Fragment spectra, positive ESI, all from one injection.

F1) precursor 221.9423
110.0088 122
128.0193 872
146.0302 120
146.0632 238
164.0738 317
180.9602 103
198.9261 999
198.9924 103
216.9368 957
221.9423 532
Likely metal adduct ion. It comes off at 0.9 min.

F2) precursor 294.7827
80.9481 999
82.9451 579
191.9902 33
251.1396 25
Likely inorganic or metal-containing ion. It comes off at 0.9 min.

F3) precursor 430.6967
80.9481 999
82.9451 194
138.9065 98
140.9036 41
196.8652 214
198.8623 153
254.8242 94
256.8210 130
Likely inorganic or metal-containing ion. It comes off at 0.7 min.

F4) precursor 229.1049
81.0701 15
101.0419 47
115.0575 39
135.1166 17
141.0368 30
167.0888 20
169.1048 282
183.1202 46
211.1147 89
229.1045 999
No annotation. It comes off at 1.8 min.

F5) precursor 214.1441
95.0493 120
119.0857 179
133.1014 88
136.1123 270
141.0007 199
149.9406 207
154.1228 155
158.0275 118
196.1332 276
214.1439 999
Likely formula C11H19NO3 ([M+H]+, ion C11H20NO3+). It comes off at 2.3 min.
Peak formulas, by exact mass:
95.0493 C6H7O+
119.0857 C9H11+ (C2H9NO3 lost)
133.1014 C10H13+ (CH7NO3 lost)
136.1123 C9H14N+ (C2H6O3 lost)
154.1228 C9H16NO+ (C2H4O2 lost)
196.1332 C11H18NO2+ (H2O lost)
214.1439 precursor

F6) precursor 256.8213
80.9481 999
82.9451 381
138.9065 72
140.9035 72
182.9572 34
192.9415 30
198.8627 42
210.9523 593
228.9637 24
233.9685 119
Likely inorganic or metal-containing ion. It comes off at 0.9 min.

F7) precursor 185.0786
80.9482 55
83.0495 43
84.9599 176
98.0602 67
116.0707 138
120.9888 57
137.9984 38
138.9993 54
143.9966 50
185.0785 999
Best ion formula, uncertain: C7H14NaO4+. This spectrum alone may not be enough to confirm it. It comes off at 1.2 min.

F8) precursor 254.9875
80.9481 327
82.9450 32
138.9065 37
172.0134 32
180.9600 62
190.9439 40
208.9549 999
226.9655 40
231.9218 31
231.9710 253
Likely inorganic or metal-containing ion. It comes off at 1.0 min.

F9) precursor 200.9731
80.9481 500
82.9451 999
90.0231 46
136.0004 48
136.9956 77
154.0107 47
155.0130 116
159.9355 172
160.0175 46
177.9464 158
Likely inorganic or metal-containing ion. It comes off at 0.6 min.

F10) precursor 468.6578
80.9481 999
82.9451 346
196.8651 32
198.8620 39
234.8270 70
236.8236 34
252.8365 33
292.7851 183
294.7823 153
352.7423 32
Likely inorganic or metal-containing ion. It comes off at 0.7 min.

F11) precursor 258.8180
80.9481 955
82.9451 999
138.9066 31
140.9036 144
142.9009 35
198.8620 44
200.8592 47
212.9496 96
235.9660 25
Likely inorganic or metal-containing ion. It comes off at 0.8 min.

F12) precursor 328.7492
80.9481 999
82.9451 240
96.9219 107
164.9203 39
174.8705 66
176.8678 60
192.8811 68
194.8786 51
Likely inorganic or metal-containing ion. It comes off at 0.8 min.

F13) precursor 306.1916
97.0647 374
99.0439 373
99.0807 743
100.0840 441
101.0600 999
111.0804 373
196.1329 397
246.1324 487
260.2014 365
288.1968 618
Best ion formula, uncertain: C14H28NO6+. It comes off at 3.9 min.
Chance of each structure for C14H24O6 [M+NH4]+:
0.14 CCOC1C(C2COC(C)(C)O2)OC2OC(C)(C)OC21
0.86 none of these
Peak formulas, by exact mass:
97.0647 C6H9O+
99.0439 C5H7O2+
99.0807 C6H11O+
101.0600 C5H9O2+
111.0804 C7H11O+
196.1329 C11H18NO2+

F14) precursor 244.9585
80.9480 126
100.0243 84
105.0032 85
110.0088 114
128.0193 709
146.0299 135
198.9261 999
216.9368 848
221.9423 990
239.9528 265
Likely inorganic or metal-containing ion. It comes off at 1.1 min.

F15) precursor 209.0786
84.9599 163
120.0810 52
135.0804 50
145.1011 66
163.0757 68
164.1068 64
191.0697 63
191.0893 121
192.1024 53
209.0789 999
Unknown. It comes off at 4.0 min.

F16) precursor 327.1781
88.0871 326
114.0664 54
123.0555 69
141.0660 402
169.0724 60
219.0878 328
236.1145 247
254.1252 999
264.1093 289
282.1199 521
Tentative formulas, best first: C13H23N6O4+, score 0.30. Precursor loses C2H7N to 282.1199, C3H9NO2 to 236.1145. Small ions: 169.0724 C6H9N4O2+, 141.0660 C6H9N2O2+, 123.0555 C6H7N2O+, 114.0664 C4H8N3O+, 88.0871 C3H10N3+. It comes off at 2.7 min.

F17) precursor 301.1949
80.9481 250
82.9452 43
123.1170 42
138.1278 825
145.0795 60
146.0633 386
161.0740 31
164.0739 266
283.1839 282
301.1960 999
Likely formula C15H28N2O2S ([M+H]+, ion C15H29N2O2S+). It comes off at 1.0 min.
Peak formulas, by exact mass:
123.1170 C9H15+
138.1278 C9H16N+
145.0795 C6H13N2S+
146.0633 C6H12NOS+
164.0739 C6H14NO2S+
283.1839 C15H27N2OS+ (H2O lost)
301.1960 precursor

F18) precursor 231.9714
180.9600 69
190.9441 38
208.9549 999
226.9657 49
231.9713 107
Likely inorganic or metal-containing ion. It comes off at 1.0 min.

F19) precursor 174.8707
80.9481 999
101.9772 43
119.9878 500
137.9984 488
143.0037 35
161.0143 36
Likely inorganic or metal-containing ion. It comes off at 0.8 min.

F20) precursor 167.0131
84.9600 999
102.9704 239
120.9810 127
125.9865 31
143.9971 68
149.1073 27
Likely inorganic or metal-containing ion. It comes off at 2.7 min.

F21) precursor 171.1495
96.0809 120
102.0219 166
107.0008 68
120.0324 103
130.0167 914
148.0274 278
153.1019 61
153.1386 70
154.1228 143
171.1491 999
The ion is C9H19N2O+. A better scan would help confirm this. It comes off at 1.0 min.

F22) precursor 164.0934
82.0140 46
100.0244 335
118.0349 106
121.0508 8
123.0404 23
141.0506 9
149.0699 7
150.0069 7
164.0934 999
The ion is C7H10N5+. It comes off at 1.2 min.

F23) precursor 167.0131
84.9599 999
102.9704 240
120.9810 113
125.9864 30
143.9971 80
Likely inorganic or metal-containing ion. It comes off at 3.1 min.

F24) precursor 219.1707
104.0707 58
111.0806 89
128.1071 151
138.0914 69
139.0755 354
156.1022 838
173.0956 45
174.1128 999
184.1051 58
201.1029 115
Likely formula C10H19NO3 ([M+NH4]+, ion C10H23N2O3+). It comes off at 3.1 min.
Peak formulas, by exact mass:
104.0707 C4H10NO2+
111.0806 C7H11O+
128.1071 C7H14NO+ (C3H9NO2 lost)
138.0914 C8H12NO+ (C2H11NO2 lost)
156.1022 C8H14NO2+ (C2H9NO lost)
174.1128 C8H16NO3+ (C2H7N lost)

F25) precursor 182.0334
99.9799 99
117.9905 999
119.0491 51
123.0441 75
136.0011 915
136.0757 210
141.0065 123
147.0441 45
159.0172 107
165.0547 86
Unknown. It comes off at 1.0 min.

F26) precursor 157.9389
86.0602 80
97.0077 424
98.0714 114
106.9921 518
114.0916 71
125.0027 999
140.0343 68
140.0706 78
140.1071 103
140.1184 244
Not annotated. It comes off at 1.0 min.

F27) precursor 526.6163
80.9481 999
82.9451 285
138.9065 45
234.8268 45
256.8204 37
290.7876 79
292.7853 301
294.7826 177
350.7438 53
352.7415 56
Likely inorganic or metal-containing ion. It comes off at 0.7 min.

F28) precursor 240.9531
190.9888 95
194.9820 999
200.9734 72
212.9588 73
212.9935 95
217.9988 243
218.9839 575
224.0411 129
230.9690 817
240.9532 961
Likely inorganic or metal-containing ion. It comes off at 0.6 min.

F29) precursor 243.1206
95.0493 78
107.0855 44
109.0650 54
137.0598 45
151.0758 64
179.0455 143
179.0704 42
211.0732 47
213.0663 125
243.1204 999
Small ions: 107.0855 C8H11+. It comes off at 3.5 min.

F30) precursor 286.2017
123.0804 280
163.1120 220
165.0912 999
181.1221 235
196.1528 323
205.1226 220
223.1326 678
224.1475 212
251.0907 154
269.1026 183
Best ion formula, uncertain: C15H28NO4+. It comes off at 3.8 min.

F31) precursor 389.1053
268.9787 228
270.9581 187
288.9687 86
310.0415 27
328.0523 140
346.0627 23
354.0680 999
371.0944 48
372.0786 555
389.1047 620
Tentative formulas, best first: C23H18ClN2O2+, score 0.75; C14H22N4O5PS+, score 0.13. If C23H18ClN2O2+: peaks explained: 372.0786 C23H15ClNO2+, 371.0944 C23H16ClN2O+, 354.0680 C23H13ClNO+, 328.0523 C21H11ClNO+. Precursor loses NH3 to 372.0786, H2O + NH3 to 354.0680. It comes off at 4.0 min.

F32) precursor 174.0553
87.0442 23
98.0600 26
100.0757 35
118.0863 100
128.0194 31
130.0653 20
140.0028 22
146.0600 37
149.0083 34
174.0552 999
Best ion formula, uncertain: C10H8NO2+. It comes off at 1.0 min.

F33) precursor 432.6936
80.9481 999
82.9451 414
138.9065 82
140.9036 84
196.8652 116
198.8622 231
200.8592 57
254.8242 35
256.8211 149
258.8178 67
Likely inorganic or metal-containing ion. It comes off at 0.7 min.

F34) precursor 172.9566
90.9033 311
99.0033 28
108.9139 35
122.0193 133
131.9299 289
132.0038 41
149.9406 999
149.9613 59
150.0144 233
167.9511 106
Reads as iron adduct ion (FeC4H6N2Cl+). It comes off at 0.5 min.

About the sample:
Source given for the study: environmental samples
MS platform: Q Exactive
Preparation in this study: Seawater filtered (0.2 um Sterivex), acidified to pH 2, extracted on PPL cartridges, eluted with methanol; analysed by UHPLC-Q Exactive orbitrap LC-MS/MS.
Sample: setting: dark incubation experiment; material: seawater dissolved organic matter extract; extract: PPL solid-phase extraction, methanol eluate; time: initial
Study: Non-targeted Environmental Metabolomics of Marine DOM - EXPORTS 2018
